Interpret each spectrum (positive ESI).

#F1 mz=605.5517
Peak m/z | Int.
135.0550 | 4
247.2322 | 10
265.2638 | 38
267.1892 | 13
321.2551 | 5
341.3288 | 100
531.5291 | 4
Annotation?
Ion formula C39H73O4+; adduct and structure open. A better scan would help confirm this. Much of the strong signal is not assigned to this ion. Elutes at 1161 s.

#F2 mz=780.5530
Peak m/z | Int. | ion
146.9824 | 100 | C2H5NaO4P+
184.0741 | 32 | 
465.2390 | 4 | 
575.5058 | 41 | C37H67O4+
597.4880 | 84 | 
721.4807 | 26 | C39H71NaO8P+ loss of C3H9N
780.5549 | 11 | C42H80NNaO8P+ (precursor)
Identity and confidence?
C42H80NNaO8P+; most likely C42H80NO8P as [M+Na]+. No structure assigned. Class: Glycerophospholipids. Elutes at 1153 s.

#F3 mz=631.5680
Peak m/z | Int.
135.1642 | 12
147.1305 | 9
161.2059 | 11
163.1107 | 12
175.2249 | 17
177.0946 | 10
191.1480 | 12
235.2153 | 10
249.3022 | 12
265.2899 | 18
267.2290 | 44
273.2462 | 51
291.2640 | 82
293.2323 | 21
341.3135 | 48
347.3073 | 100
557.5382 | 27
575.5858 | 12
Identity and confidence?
Tentative composition C41H75O4+. Much of the strong signal is not assigned to this ion. Elutes at 1163 s.

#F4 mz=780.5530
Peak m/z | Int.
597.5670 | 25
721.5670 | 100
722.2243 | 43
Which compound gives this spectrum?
Ion formula C42H80NNaO8P+; adduct and structure open. A better scan would help confirm this. Elutes at 1153 s.

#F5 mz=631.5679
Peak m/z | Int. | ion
93.0702 | 13 | C7H9+
95.0858 | 96 | C7H11+
97.0651 | 15 | C6H9O+
97.1015 | 38 | C7H13+
107.0858 | 13 | C8H11+
109.1015 | 61 | C8H13+
111.1171 | 19 | C8H15+
121.1015 | 22 | C9H13+
123.1173 | 35 | C9H15+
133.1016 | 11 | C10H13+
135.1173 | 15 | C10H15+
137.1330 | 14 | C10H17+
161.1330 | 16 | C12H17+
267.2693 | 13 | C18H35O+
273.2585 | 12 | C20H33+
341.3061 | 91 | C21H41O3+
395.3165 | 11 | C24H43O4+
631.5682 | 100 | C41H75O4+ (precursor)
Identity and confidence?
C41H75O4+; most likely C41H76O5 as [M+H-H2O]+. No structure assigned. Class: Glycerolipids. Elutes at 1172 s.

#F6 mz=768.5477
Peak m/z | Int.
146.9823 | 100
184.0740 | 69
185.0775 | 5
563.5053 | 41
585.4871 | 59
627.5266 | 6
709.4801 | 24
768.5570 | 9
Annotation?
Tentative composition C43H77NO8P+. The selected precursor is its M+2 isotope peak. Elutes at 1170 s.

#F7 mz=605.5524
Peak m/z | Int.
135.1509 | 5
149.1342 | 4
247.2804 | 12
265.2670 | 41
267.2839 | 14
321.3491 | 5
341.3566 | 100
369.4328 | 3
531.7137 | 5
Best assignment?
Ion formula C39H73O4+; adduct and structure open. A better scan would help confirm this. Much of the strong signal is not assigned to this ion. Elutes at 1171 s.

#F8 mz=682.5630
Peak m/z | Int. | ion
252.2697 | 11 | C17H34N+
264.2697 | 100 | C18H34N+
282.2803 | 11 | C18H36NO+
502.5004 | 3 | 
504.5159 | 4 | 
520.5109 | 4 | 
Annotation?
Probably HexCer 34:1;O2, C40H77NO8, as [M+H-H2O]+. Elutes at 1151 s.

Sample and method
Species: Homo sapiens
Instrument: LTQ Orbitrap Velos
Time: 48 h
Strain: HEK293T
Material: cells
Treatment: GFP plasmid
Dataset: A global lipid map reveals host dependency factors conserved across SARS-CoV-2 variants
